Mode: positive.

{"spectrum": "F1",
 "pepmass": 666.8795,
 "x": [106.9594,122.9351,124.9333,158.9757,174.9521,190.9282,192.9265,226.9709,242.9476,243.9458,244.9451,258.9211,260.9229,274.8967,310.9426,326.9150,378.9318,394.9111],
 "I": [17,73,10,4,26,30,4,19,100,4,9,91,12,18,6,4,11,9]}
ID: Reads as inorganic or metal-containing ion. Estimated probability 0.80. Eluted at 74 s.

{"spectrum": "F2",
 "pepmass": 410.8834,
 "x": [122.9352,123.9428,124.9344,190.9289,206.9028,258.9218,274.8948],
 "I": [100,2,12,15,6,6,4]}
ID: Reads as inorganic or metal-containing ion. Estimated probability 0.80. Eluted at 77 s.

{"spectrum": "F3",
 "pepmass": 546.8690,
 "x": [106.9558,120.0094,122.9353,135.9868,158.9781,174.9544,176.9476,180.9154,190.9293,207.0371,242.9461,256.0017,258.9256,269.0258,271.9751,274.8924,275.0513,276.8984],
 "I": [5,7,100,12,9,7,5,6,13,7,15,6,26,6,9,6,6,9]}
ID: Reads as inorganic or metal-containing ion. A better scan would help confirm this. Estimated probability 0.61. Eluted at 80 s.

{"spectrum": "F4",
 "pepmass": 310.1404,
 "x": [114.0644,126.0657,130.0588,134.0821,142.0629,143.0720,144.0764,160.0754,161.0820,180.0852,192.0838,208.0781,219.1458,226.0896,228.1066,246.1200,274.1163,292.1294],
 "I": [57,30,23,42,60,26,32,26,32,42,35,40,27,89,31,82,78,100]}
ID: Precursor loses H2O to 292.1294. Fragments with one fitting formula: 114.0644 C4H8N3O+. No formula scored well. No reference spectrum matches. Eluted at 111 s.

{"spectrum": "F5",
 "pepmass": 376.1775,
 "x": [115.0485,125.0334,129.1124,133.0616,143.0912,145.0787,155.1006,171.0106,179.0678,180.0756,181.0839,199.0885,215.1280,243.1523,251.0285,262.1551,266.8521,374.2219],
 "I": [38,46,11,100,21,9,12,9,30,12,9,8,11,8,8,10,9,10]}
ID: Fragments with one fitting formula: 115.0485 C4H7N2O2+. No formula scored well. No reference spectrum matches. Eluted at 141 s.

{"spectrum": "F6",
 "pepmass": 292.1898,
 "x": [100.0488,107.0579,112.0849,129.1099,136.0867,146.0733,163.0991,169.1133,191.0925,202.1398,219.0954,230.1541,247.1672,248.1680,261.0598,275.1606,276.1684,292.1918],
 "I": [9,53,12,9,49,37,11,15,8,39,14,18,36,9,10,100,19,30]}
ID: Precursor loses NH3 to 275.1606, CH3NO to 247.1672. Fragments with one fitting formula: 100.0488 C3H6N3O+. No formula scored well. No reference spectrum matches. Eluted at 260 s.

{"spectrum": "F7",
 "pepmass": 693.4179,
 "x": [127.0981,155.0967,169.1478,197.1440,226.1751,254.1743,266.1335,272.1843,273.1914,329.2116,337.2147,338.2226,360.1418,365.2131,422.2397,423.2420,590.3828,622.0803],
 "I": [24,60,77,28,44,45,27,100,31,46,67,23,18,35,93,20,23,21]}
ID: No formula scored well. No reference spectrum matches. Eluted at 541 s.

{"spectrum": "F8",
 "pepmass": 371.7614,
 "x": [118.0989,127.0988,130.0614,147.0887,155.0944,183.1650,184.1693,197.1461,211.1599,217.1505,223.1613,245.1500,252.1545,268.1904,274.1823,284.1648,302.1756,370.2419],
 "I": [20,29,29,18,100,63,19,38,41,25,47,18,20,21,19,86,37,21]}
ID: Fragments with one fitting formula: 118.0989 C4H12N3O+. No formula scored well. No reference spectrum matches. Eluted at 546 s.

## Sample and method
Study organism: Colostethus panamansis
Acquired on: maXis
Setting: ventral skin
Extract: ethyl acetate
Medium: R2A broth
Project: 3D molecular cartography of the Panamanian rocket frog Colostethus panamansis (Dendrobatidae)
